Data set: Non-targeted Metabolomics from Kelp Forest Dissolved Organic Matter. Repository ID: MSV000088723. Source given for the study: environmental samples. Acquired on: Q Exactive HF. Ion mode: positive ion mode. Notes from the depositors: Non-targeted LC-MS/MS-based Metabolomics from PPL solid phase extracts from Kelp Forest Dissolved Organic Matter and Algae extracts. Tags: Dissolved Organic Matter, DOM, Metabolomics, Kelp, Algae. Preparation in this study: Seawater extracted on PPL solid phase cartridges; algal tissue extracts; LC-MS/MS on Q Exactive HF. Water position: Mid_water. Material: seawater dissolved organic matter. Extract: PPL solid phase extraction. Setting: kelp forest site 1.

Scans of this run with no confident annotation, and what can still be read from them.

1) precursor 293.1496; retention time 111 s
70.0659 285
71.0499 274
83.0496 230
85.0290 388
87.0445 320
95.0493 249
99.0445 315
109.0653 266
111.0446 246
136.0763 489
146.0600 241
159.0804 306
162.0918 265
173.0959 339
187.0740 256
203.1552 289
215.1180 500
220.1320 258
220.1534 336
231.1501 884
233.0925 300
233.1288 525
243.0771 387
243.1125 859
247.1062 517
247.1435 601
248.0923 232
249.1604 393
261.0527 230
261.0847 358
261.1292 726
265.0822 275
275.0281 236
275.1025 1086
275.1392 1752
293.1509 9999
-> Ion C15H21N2O4+, likely [M+H]+ of C15H20N2O4; structure open. Estimated probability 0.80.
Peak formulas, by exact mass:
  70.0659: C4H8N+
  71.0499: C4H7O+
  83.0496: C5H7O+
  85.0290: C4H5O2+
  87.0445: C4H7O2+
  95.0493: C6H7O+
  99.0445: C5H7O2+
  109.0653: C7H9O+
  111.0446: C6H7O2+
  136.0763: C8H10NO+
  146.0600: C9H8NO+
  159.0804: C11H11O+
  162.0918: C10H12NO+
  173.0959: C12H13O+
  203.1552: C13H19N2+
  215.1180: C13H15N2O+
  231.1501: C14H19N2O+
  233.0925: C12H13N2O3+
  233.1288: C13H17N2O2+
  243.1125: C14H15N2O2+
  248.0923: C13H14NO4+
  249.1604: C14H21N2O2+
  275.1392: C15H19N2O3+
  293.1509: C15H21N2O4+ precursor

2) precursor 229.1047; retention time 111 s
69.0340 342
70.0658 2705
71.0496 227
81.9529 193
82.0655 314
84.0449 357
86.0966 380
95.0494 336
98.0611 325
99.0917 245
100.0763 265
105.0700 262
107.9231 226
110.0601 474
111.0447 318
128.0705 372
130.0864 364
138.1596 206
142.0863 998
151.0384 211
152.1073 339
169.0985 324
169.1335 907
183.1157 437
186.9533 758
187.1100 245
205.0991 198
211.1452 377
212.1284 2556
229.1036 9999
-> By mass alone: 152.1073 C9H14NO+, 110.0601 C6H8NO+, 105.0700 C8H9+, 100.0763 C5H10NO+, 99.0917 C5H11N2+, 86.0966 C5H12N+, 84.0449 C4H6NO+, 82.0655 C5H8N+, 71.0496 C4H7O+.

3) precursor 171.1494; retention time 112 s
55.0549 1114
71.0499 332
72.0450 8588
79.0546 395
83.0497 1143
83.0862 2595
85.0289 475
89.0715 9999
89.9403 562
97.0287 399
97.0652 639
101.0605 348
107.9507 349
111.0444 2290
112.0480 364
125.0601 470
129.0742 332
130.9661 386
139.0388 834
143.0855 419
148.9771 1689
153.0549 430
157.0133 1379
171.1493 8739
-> [M+H]+ of C9H18N2O; best candidate, uncertain: 3-Cyclohexyl-1,1-dimethylurea, CN(C)C(=O)NC1CCCCC1. Estimated probability 0.62.
Peak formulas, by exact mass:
  55.0549: C4H7+
  72.0450: C3H6NO+
  83.0497: C5H7O+
  83.0862: C6H11+
  89.0715: C3H9N2O+
  97.0652: C6H9O+
  171.1493: C9H19N2O+ precursor
Possible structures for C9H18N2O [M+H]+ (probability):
  3-Cyclohexyl-1,1-dimethylurea, CN(C)C(=O)NC1CCCCC1, p=0.62
  none of these, p=0.38

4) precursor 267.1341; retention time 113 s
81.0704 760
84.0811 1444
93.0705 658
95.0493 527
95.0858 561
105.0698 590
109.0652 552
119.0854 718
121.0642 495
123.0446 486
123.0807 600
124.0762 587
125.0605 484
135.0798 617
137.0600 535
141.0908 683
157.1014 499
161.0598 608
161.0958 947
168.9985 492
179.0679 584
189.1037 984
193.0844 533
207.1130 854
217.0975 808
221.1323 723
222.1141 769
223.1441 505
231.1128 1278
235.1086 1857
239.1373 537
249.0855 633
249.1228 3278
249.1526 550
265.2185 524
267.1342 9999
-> Ion C13H19N2O4+, likely [M+H]+ of C13H18N2O4; structure open. Estimated probability 0.79.
Peak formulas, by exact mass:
  81.0704: C6H9+
  84.0811: C5H10N+
  93.0705: C7H9+
  95.0493: C6H7O+
  95.0858: C7H11+
  105.0698: C8H9+
  109.0652: C7H9O+
  119.0854: C9H11+
  121.0642: C8H9O+
  123.0446: C7H7O2+
  123.0807: C8H11O+
  124.0762: C7H10NO+
  125.0605: C7H9O2+
  135.0798: C9H11O+
  137.0600: C8H9O2+
  141.0908: C8H13O2+
  157.1014: C12H13+
  161.0598: C10H9O2+
  161.0958: C11H13O+
  207.1130: C11H15N2O2+
  217.0975: C12H13N2O2+
  223.1441: C12H19N2O2+
  231.1128: C13H15N2O2+
  235.1086: C12H15N2O3+
  249.1228: C13H17N2O3+
  267.1342: C13H19N2O4+ precursor
Possible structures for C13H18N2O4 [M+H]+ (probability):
  COc1cc(OC)nc(C2CCCCC2C(=O)O)n1, p=0.38
  Atransfusarin, COC(=O)CNC(=O)c1ccc(CCC(C)O)cn1, p=0.04
  none of these, p=0.58

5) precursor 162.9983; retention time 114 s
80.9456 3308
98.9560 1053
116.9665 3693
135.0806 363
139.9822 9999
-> Likely inorganic or metal-containing ion. Estimated probability 0.80.

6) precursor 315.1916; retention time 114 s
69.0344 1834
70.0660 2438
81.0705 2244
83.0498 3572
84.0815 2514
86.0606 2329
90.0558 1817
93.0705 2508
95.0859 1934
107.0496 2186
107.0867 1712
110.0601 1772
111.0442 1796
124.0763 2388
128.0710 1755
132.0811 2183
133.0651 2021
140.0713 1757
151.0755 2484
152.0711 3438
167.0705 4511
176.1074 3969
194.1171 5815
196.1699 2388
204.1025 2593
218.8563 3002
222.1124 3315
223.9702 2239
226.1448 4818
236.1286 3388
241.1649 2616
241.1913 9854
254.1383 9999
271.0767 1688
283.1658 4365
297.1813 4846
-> Losses from the precursor: H2O to 297.1813, CH4O to 283.1658, C2H2O3 to 241.1913. By mass alone: 167.0705 C9H11O3+, 152.0711 C8H10NO2+, 140.0713 C7H10NO2+, 128.0710 C6H10NO2+, 124.0763 C7H10NO+, 111.0442 C6H7O2+, 110.0601 C6H8NO+, 107.0496 C7H7O+, 95.0859 C7H11+, 93.0705 C7H9+, 86.0606 C4H8NO+.

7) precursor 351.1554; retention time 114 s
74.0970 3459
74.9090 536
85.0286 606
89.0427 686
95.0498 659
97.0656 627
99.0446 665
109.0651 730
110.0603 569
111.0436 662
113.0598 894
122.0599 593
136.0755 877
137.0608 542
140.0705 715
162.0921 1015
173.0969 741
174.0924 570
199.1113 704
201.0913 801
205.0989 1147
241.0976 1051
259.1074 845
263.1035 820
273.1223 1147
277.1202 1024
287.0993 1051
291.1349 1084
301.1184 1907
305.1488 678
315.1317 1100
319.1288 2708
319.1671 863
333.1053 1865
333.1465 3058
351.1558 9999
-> Ion C17H23N2O6+, likely [M+H]+ of C17H22N2O6; structure open. Estimated probability 0.81.
Peak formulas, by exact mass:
  74.0970: C4H12N+
  85.0286: C4H5O2+
  95.0498: C6H7O+
  97.0656: C6H9O+
  99.0446: C5H7O2+
  109.0651: C7H9O+
  110.0603: C6H8NO+
  111.0436: C6H7O2+
  113.0598: C6H9O2+
  122.0599: C7H8NO+
  136.0755: C8H10NO+
  137.0608: C8H9O2+
  140.0705: C7H10NO2+
  162.0921: C10H12NO+
  173.0969: C12H13O+
  174.0924: C11H12NO+
  199.1113: C14H15O+
  201.0913: C13H13O2+
  241.0976: C14H13N2O2+
  259.1074: C14H15N2O3+
  263.1035: C13H15N2O4+
  291.1349: C15H19N2O4+
  301.1184: C16H17N2O4+
  319.1288: C16H19N2O5+
  351.1558: C17H23N2O6+ precursor

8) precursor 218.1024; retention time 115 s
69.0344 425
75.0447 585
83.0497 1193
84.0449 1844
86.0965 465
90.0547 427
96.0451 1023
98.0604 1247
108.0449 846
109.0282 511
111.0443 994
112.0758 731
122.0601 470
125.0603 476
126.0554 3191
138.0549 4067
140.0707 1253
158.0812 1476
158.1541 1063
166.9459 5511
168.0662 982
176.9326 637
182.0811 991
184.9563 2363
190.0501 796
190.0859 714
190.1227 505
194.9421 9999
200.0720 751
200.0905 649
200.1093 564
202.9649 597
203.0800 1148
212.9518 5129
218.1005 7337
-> The ion is C9H16NO5+.

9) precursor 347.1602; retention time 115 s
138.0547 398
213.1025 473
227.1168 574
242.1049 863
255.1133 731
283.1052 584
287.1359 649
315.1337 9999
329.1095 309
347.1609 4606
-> [M+H]+ of C18H22N2O5; a weak lead is COc1cc(-c2nc3c(n2O)C(=O)CC(C)(C)C3)cc(OC)c1OC or something close to it. Estimated probability 0.51.
Peak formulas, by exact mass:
  213.1025: C13H13N2O+
  255.1133: C15H15N2O2+
  315.1337: C17H19N2O4+
  347.1609: C18H23N2O5+ precursor

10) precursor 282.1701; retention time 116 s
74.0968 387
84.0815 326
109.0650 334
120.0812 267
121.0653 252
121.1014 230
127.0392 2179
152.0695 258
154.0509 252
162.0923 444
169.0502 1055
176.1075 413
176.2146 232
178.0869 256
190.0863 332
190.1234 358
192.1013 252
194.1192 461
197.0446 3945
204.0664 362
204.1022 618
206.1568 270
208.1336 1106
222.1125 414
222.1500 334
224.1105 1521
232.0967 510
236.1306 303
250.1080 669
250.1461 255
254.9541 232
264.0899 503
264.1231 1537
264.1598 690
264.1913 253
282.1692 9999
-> Ion formula probably C15H24NO4+. This scan alone may not settle the call.

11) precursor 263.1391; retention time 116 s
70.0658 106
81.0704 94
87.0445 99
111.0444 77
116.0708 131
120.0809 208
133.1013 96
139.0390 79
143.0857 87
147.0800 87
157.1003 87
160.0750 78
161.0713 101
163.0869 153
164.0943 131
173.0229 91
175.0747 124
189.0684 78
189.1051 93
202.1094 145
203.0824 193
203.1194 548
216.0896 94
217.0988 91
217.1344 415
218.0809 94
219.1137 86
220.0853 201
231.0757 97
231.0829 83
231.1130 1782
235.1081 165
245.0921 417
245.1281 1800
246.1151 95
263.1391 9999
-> Ion C14H19N2O3+, likely [M+H]+ of C14H18N2O3; structure open. Estimated probability 0.74.
Peak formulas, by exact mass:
  70.0658: C4H8N+
  81.0704: C6H9+
  87.0445: C4H7O2+
  111.0444: C6H7O2+
  116.0708: C5H10NO2+
  120.0809: C8H10N+
  133.1013: C10H13+
  139.0390: C7H7O3+
  143.0857: C11H11+
  147.0800: C10H11O+
  160.0750: C10H10NO+
  161.0713: C9H9N2O+
  163.0869: C9H11N2O+
  175.0747: C11H11O2+
  203.0824: C11H11N2O2+
  217.1344: C13H17N2O+
  218.0809: C12H12NO3+
  219.1137: C12H15N2O2+
  220.0853: C11H12N2O3+•
  231.1130: C13H15N2O2+
  235.1081: C12H15N2O3+
  245.1281: C14H17N2O2+
  263.1391: C14H19N2O3+ precursor

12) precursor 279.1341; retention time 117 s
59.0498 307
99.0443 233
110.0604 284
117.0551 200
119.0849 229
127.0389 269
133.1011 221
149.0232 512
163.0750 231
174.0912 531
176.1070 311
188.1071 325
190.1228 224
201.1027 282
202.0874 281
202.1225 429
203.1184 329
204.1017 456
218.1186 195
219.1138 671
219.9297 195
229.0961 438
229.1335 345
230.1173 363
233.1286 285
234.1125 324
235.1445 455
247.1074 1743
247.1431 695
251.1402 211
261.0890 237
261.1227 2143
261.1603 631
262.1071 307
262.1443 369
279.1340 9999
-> Ion formula probably C14H19N2O4+. Estimated probability 0.86.
Peak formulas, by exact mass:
  59.0498: C3H7O+
  99.0443: C5H7O2+
  110.0604: C6H8NO+
  117.0551: C5H9O3+
  119.0849: C9H11+
  127.0389: C6H7O3+
  133.1011: C10H13+
  149.0232: C8H5O3+
  163.0750: C10H11O2+
  174.0912: C11H12NO+
  176.1070: C11H14NO+
  188.1071: C12H14NO+
  190.1228: C12H16NO+
  201.1027: C12H13N2O+
  202.0874: C12H12NO2+
  202.1225: C13H16NO+
  203.1184: C12H15N2O+
  204.1017: C12H14NO2+
  218.1186: C13H16NO2+
  219.1138: C12H15N2O2+
  233.1286: C13H17N2O2+
  234.1125: C13H16NO3+
  235.1445: C13H19N2O2+
  247.1074: C13H15N2O3+
  251.1402: C13H19N2O3+
  262.1071: C14H16NO4+
  279.1340: C14H19N2O4+ precursor

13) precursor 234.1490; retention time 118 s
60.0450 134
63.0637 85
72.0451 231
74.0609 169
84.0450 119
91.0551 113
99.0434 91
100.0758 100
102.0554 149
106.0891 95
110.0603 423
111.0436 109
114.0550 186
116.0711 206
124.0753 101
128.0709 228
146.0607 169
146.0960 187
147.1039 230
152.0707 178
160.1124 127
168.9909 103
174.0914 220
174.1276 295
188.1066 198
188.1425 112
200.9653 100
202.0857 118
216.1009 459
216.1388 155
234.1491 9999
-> The ion is C14H20NO2+. Estimated probability 0.97.
Peak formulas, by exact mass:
  60.0450: C2H6NO+
  72.0451: C3H6NO+
  74.0609: C3H8NO+
  84.0450: C4H6NO+
  91.0551: C7H7+
  99.0434: C5H7O2+
  100.0758: C5H10NO+
  102.0554: C4H8NO2+
  110.0603: C6H8NO+
  111.0436: C6H7O2+
  114.0550: C5H8NO2+
  116.0711: C5H10NO2+
  124.0753: C7H10NO+
  128.0709: C6H10NO2+
  146.0607: C9H8NO+
  146.0960: C10H12N+
  147.1039: C10H13N+•
  152.0707: C8H10NO2+
  160.1124: C11H14N+
  174.0914: C11H12NO+
  174.1276: C12H16N+
  188.1066: C12H14NO+
  216.1388: C14H18NO+
  234.1491: C14H20NO2+ precursor

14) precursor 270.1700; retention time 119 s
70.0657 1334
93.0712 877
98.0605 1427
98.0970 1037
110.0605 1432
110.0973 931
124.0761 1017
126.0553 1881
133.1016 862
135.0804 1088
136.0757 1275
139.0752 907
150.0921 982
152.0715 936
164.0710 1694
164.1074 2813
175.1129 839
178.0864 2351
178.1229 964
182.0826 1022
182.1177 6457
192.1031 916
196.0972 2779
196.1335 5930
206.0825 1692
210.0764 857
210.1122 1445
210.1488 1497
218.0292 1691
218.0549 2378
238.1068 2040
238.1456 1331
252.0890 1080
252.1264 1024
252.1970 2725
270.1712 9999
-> Ion formula probably C14H24NO4+. Estimated probability 0.81.
Peak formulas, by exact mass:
  70.0657: C4H8N+
  98.0605: C5H8NO+
  98.0970: C6H12N+
  110.0605: C6H8NO+
  110.0973: C7H12N+
  124.0761: C7H10NO+
  126.0553: C6H8NO2+
  133.1016: C10H13+
  135.0804: C9H11O+
  136.0757: C8H10NO+
  139.0752: C8H11O2+
  150.0921: C9H12NO+
  152.0715: C8H10NO2+
  164.1074: C10H14NO+
  175.1129: C12H15O+
  178.1229: C11H16NO+
  182.1177: C10H16NO2+
  192.1031: C11H14NO2+
  196.0972: C10H14NO3+
  196.1335: C11H18NO2+
  210.1122: C11H16NO3+
  210.1488: C12H20NO2+
  270.1712: C14H24NO4+ precursor

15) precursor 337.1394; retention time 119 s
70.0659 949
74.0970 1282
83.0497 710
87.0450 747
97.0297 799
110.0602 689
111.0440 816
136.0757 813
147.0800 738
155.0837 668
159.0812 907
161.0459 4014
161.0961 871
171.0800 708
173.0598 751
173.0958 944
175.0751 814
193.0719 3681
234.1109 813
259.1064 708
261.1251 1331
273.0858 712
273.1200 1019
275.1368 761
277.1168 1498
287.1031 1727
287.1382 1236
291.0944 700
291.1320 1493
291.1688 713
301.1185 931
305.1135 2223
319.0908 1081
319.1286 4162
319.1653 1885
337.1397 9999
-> Ion C16H21N2O6+, likely [M+H]+ of C16H20N2O6; structure open. This scan alone may not settle the call. Estimated probability 0.74.
Peak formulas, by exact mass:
  70.0659: C4H8N+
  74.0970: C4H12N+
  83.0497: C5H7O+
  87.0450: C4H7O2+
  110.0602: C6H8NO+
  111.0440: C6H7O2+
  136.0757: C8H10NO+
  147.0800: C10H11O+
  159.0812: C11H11O+
  161.0961: C11H13O+
  171.0800: C12H11O+
  173.0598: C11H9O2+
  173.0958: C12H13O+
  175.0751: C11H11O2+
  193.0719: C7H13O6+
  259.1064: C11H17NO6+•
  287.1031: C15H15N2O4+
  301.1185: C16H17N2O4+
  305.1135: C15H17N2O5+
  319.1286: C16H19N2O5+
  337.1397: C16H21N2O6+ precursor
